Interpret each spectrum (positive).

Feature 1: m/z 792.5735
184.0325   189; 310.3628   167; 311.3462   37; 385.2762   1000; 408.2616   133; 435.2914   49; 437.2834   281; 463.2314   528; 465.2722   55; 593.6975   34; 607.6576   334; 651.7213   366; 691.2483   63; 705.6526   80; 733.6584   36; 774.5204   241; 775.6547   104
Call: Ion formula probably C42H83NO10P+. RT 2835 s.

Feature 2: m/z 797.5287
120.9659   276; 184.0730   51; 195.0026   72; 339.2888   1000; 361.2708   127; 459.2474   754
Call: Ion formula probably C42H79NaO10P+. RT 2835 s.
Assigned peaks: 195.0026 C3H9NaO6P+; 339.2888 C21H39O3+; 361.2708 C21H38NaO3+; 459.2474 C21H41NaO7P+

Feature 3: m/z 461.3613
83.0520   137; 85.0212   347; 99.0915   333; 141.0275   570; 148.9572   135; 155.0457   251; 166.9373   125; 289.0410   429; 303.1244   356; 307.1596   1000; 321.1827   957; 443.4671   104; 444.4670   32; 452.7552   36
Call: Ion formula probably C29H49O4+. A better scan would help confirm this. Much of the strong signal is not assigned to this ion. RT 2837 s.

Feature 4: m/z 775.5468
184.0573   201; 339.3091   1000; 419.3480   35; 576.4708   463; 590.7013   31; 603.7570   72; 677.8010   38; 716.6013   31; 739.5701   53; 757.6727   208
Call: Ion formula probably C42H80O10P+. A better scan would help confirm this. Much of the strong signal is not assigned to this ion. RT 2839 s.

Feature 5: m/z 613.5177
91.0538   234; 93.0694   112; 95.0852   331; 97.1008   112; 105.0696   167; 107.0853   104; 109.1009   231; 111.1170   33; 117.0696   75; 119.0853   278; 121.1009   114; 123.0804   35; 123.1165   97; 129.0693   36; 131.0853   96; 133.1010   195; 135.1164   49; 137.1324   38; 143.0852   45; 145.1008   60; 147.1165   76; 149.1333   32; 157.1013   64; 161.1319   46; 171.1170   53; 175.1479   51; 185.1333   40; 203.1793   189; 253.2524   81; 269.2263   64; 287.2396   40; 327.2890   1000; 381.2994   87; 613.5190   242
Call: Ion formula probably C40H69O4+. RT 2840 s.
Assigned peaks: 91.0538 C7H7+; 93.0694 C7H9+; 95.0852 C7H11+; 97.1008 C7H13+; 105.0696 C8H9+; 107.0853 C8H11+; 109.1009 C8H13+; 117.0696 C9H9+; 119.0853 C9H11+; 121.1009 C9H13+; 123.1165 C9H15+; 131.0853 C10H11+; 133.1010 C10H13+; 135.1164 C10H15+; 143.0852 C11H11+; 145.1008 C11H13+; 147.1165 C11H15+; 157.1013 C12H13+; 161.1319 C12H17+; 171.1170 C13H15+; 175.1479 C13H19+; 203.1793 C15H23+; 253.2524 C17H33O+; 269.2263 C20H29+; 327.2890 C20H39O3+; 381.2994 C23H41O4+; 613.5190 C40H69O4+ precursor

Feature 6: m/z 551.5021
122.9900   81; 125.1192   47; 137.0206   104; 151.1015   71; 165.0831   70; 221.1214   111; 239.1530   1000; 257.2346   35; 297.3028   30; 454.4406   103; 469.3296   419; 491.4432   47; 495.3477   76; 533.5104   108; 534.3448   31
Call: Ion formula C35H67O4+; adduct and structure open. A better scan would help confirm this. Much of the strong signal is not assigned to this ion. RT 2846 s.

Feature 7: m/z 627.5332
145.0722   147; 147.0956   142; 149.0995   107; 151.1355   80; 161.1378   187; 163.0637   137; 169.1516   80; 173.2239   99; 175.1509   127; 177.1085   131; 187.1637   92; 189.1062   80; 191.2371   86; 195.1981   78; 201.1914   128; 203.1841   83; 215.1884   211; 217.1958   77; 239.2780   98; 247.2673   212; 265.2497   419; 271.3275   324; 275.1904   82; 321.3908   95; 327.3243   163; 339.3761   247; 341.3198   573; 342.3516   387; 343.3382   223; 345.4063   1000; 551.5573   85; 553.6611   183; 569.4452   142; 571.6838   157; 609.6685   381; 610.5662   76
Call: Ion formula probably C41H71O4+. Much of the strong signal is not assigned to this ion. RT 2848 s.

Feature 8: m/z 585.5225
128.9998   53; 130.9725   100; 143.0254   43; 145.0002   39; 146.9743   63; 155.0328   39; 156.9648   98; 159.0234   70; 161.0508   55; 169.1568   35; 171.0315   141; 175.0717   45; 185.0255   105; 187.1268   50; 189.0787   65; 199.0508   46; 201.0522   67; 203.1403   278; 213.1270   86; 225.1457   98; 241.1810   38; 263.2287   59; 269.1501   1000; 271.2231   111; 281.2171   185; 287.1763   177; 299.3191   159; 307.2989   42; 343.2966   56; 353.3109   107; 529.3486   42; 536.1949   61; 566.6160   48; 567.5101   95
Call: Ion formula probably C39H69O3+. A better scan would help confirm this. Much of the strong signal is not assigned to this ion. RT 2850 s.

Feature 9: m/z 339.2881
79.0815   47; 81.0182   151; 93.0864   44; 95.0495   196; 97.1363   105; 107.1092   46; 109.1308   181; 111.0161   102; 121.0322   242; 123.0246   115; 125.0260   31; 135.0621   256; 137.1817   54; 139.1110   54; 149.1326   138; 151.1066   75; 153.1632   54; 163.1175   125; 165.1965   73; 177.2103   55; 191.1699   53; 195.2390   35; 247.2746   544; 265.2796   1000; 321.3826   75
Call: Ion formula C21H39O3+; adduct and structure open. A better scan would help confirm this. Much of the strong signal is not assigned to this ion. RT 2852 s.

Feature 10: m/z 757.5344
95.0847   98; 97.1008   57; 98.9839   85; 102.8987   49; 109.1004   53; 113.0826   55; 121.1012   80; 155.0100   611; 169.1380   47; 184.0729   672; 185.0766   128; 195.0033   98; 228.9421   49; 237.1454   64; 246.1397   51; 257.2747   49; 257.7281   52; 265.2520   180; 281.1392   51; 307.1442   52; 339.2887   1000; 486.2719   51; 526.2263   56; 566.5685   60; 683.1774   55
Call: Small ions: 121.1012 C9H13+, 109.1004 C8H13+, 97.1008 C7H13+. RT 2855 s.

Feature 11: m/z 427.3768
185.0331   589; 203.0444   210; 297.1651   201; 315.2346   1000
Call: Ion formula C26H51O4+; adduct and structure open. A better scan would help confirm this. Much of the strong signal is not assigned to this ion. RT 2860 s.

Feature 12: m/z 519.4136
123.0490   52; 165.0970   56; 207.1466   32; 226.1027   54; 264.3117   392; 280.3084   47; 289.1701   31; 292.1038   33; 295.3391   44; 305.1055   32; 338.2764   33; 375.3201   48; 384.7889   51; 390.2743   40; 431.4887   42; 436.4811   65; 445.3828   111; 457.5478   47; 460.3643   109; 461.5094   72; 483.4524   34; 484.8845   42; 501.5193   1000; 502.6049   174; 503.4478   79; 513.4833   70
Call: Ion formula probably C31H55N2O4+. A better scan would help confirm this. Much of the strong signal is not assigned to this ion. RT 2861 s.

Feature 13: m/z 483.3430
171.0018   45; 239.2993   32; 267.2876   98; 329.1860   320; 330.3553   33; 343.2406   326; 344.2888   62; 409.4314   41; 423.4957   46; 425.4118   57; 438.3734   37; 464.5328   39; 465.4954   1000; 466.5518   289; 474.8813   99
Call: Ion formula C29H48NaO4+; adduct and structure open. A better scan would help confirm this. RT 2863 s.

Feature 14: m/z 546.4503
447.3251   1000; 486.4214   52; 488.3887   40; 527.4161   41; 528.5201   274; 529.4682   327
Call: Ion formula probably C34H60NO4+. A better scan would help confirm this. Much of the strong signal is not assigned to this ion. RT 2865 s.

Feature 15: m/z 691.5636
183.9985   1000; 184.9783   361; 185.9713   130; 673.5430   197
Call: Likely inorganic or metal-containing ion. A better scan would help confirm this. Confidence 0.78. RT 2874 s.

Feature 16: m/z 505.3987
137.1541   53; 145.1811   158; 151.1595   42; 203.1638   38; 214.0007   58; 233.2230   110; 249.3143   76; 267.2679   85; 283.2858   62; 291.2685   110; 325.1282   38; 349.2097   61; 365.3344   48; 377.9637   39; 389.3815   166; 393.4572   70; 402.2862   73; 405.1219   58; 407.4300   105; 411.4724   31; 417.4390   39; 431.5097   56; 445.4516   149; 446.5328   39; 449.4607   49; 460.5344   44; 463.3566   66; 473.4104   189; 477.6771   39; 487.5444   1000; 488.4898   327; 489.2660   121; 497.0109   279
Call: Ion formula probably C30H53N2O4+. A better scan would help confirm this. Much of the strong signal is not assigned to this ion. RT 2881 s.

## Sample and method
Sample origin: Homo sapiens
Mass spectrometer: LTQ Orbitrap Velos
Study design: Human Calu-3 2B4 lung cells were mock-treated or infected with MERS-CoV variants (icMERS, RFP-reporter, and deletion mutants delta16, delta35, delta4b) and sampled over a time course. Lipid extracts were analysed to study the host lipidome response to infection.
Material: Calu-3 2B4 cells
Treatment: MERS-CoV delta35 mutant infection
Method: lipidomics, positive mode
Time: 3 hours
Dataset: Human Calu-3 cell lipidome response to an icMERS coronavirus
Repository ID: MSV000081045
